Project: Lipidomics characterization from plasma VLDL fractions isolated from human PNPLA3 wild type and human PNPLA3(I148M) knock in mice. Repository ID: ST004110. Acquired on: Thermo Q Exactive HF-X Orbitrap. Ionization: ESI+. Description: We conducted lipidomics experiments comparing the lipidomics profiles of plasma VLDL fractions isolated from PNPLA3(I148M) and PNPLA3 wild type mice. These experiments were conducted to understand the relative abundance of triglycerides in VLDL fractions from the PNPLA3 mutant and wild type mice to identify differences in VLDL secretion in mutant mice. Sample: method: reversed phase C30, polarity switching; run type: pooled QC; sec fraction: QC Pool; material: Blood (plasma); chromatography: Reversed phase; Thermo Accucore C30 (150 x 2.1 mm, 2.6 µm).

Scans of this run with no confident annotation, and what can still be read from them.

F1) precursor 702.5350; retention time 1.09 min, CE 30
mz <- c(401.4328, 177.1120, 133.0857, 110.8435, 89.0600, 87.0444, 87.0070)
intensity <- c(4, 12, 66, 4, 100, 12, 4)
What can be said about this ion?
Best ion formula, uncertain: C35H76NO12+.
Structure candidates for C35H72O12 [M+NH4]+, most likely first: CCCCCCCCCCCCCOCCOCCOCCOCCOCCOCCOCCOCCOCCOCCOCCO (0.23); none of these (0.77)
Annotated peaks: 177.1120 C8H17O4+; 133.0857 C6H13O3+; 89.0600 C4H9O2+; 87.0444 C4H7O2+; 87.0070 C3H3O3+

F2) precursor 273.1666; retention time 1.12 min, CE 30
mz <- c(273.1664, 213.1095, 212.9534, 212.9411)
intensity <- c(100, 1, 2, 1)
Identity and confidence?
Ion formula C12H26NaO5+; adduct and structure open. Another ion of the same compound would help confirm this.

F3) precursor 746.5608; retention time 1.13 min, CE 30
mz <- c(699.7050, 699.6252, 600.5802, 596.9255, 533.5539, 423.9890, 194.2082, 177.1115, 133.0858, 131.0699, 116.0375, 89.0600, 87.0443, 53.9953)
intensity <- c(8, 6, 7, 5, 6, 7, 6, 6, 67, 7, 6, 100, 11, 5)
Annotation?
[M+NH4]+ of C37H76O13; a weak lead is CCCCCCCCCCCCCOCCOCCOCCOCCOCCOCCOCCOCCOCCOCCOCCOCCO or something close to it. Likely class: Organooxygen compounds.
Structure candidates for C37H76O13 [M+NH4]+, most likely first: CCCCCCCCCCCCCOCCOCCOCCOCCOCCOCCOCCOCCOCCOCCOCCOCCO (0.40); CC(C)CCCCCCCCCCOCCOCCOCCOCCOCCOCCOCCOCCOCCOCCOCCOCCO (0.04); none of these (0.56)
Annotated peaks: 177.1115 C8H17O4+; 133.0858 C6H13O3+; 131.0699 C6H11O3+; 89.0600 C4H9O2+; 87.0443 C4H7O2+

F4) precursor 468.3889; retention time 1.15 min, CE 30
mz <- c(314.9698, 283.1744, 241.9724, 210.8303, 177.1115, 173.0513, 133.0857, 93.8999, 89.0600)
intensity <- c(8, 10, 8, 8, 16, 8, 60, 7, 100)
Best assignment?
C24H54NO7+; most likely C24H50O7 as [M+NH4]+. No structure assigned.
Structure candidates for C24H50O7 [M+NH4]+, most likely first: Hexaethylene glycol monododecyl ether, CCCCCCCCCCCCOCCOCCOCCOCCOCCOCCO (0.09); CCCCCCCCCCC(C)OCCOCCOCCOCCOCCOCCO (in silico) (0.05); CCCCCCCC(CCCC)OCCOCCOCCOCCOCCOCCO (0.04); none of these (0.82)
Annotated peaks: 283.1744 C12H27O7+ loss of C12H27N

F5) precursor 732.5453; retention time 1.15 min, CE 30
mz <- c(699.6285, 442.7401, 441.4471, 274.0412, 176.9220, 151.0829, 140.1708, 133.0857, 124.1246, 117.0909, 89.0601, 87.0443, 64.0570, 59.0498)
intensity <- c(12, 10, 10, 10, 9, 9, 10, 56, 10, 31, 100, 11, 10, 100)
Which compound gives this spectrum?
C36H78NO13+; most likely C36H74O13 as [M+NH4]+. No structure assigned.
Structure candidates for C36H74O13 [M+NH4]+, most likely first: CCCCCCCCCCCCOCCOCCOCCOCCOCCOCCOCCOCCOCCOCCOCCOCCO (0.30); none of these (0.70)
Annotated peaks: 274.0412 C6H12NO11+; 133.0857 C6H13O3+; 117.0909 C6H13O2+; 89.0601 C4H9O2+; 87.0443 C4H7O2+; 59.0498 C3H7O+

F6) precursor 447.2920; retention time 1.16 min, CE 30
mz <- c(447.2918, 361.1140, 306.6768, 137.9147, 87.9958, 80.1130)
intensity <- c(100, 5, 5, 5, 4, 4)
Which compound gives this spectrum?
Ion formula C21H44NaO8+; adduct and structure open. Another ion of the same compound would help confirm this.

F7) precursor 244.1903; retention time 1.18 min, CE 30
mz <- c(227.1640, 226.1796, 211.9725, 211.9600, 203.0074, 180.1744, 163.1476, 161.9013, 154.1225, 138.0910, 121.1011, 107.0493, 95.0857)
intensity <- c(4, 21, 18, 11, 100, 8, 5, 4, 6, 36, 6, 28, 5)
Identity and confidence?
Best ion formula, uncertain: C13H26NO3+. The call may need more than this one scan. Some main peaks are unassigned, so the spectrum may be mixed. The spectrum may be mixed.

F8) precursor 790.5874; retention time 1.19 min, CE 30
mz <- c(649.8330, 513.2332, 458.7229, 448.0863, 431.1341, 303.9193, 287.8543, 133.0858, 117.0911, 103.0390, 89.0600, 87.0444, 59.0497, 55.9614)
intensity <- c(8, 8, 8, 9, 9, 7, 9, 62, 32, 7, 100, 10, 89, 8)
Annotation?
Best ion formula, uncertain: C39H84NO14+. The call may need more than this one scan.
Structure candidates for C39H80O14 [M+NH4]+, most likely first: CCCCCCCCCCCCCOCCOCCOCCOCCOCCOCCOCCOCCOCCOCCOCCOCCOCCO (0.17); CC(C)CCCCCCCCCCOCCOCCOCCOCCOCCOCCOCCOCCOCCOCCOCCOCCOCCO (0.03); none of these (0.80)
Annotated peaks: 133.0858 C6H13O3+; 117.0911 C6H13O2+; 103.0390 C4H7O3+; 89.0600 C4H9O2+; 87.0444 C4H7O2+; 59.0497 C3H7O+

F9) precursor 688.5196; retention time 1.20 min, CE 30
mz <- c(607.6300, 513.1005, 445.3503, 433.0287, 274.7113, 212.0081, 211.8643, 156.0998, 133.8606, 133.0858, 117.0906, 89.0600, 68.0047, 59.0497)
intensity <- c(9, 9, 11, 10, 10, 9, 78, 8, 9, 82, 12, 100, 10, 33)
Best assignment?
C34H74NO12+; most likely C34H70O12 as [M+NH4]+. No structure assigned.
Structure candidates for C34H70O12 [M+NH4]+, most likely first: CCCCCCCCCCCCOCCOCCOCCOCCOCCOCCOCCOCCOCCOCCOCCO (0.37); none of these (0.63)
Annotated peaks: 133.0858 C6H13O3+; 117.0906 C6H13O2+; 89.0600 C4H9O2+; 59.0497 C3H7O+

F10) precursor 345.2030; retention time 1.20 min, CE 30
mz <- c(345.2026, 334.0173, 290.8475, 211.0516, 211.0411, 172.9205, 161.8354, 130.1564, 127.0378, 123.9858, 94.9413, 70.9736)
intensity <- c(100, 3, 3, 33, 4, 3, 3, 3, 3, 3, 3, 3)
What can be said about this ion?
Ion formula C19H30NaO4+; adduct and structure open. Another ion of the same compound would help confirm this.

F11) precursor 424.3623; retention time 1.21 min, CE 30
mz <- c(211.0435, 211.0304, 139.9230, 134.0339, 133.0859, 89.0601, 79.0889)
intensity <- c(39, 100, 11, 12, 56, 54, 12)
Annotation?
Low-mass fragments fit 133.0859 C6H13O3+, 89.0601 C4H9O2+.

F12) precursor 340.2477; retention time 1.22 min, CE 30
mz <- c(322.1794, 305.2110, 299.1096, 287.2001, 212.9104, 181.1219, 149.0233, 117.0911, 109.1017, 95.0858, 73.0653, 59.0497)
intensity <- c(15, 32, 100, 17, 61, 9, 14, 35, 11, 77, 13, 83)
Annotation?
C19H34NO4+; most likely C19H30O4 as [M+NH4]+. No structure assigned. The spectrum may be mixed.
Annotated peaks: 305.2110 C19H29O3+ loss of H2O + NH3; 287.2001 C19H27O2+ loss of 2 H2O + NH3; 181.1219 C11H17O2+ loss of C8H17NO2; 149.0233 C8H5O3+ loss of C11H29NO; 117.0911 C6H13O2+; 109.1017 C8H13+; 95.0858 C7H11+; 73.0653 C4H9O+; 59.0497 C3H7O+

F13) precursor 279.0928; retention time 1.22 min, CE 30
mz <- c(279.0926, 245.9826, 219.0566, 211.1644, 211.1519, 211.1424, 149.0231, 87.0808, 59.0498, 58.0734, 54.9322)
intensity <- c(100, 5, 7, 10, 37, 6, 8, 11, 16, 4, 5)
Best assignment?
No annotation. The spectrum may be mixed.

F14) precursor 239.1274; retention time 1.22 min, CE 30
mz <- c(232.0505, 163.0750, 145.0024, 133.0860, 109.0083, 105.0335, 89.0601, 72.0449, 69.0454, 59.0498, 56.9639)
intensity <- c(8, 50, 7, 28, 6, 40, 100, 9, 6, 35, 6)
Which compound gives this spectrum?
C13H19O4+; most likely C13H18O4 as [M+H]+. No structure assigned. A better scan would help confirm this. The spectrum may be mixed.
Annotated peaks: 163.0750 C10H11O2+ loss of C3H8O2; 133.0860 C6H13O3+ loss of C7H6O; 105.0335 C7H5O+ loss of C6H14O3; 89.0601 C4H9O2+ loss of C9H10O2; 59.0498 C3H7O+ loss of C10H12O3

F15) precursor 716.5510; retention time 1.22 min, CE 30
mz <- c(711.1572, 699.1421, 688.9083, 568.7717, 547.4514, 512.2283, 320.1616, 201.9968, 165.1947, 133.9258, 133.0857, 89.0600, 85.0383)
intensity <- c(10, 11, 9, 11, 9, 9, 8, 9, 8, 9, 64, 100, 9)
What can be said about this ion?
Low-mass fragments fit 133.0857 C6H13O3+, 89.0600 C4H9O2+.
